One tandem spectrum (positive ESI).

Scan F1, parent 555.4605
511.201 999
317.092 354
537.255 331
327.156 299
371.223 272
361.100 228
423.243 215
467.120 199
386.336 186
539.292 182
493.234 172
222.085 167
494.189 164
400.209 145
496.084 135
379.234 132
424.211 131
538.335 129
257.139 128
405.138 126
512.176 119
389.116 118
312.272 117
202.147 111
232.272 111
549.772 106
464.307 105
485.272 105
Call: Ion formula probably C33H63O6+. Some main peaks are unassigned, so the spectrum may be mixed. Retention time: 947 s.

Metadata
Organism: Fungi
Instrument: amaZon X
Preparation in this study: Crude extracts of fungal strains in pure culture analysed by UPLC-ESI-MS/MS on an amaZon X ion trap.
This injection: method: UPLC-ESI-MS/MS, amaZon X; setting: root endosphere isolate; material: crude extract of pure fungal culture
Title: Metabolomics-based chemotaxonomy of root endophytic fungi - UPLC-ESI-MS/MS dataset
Keywords: Endophytes, Fungi
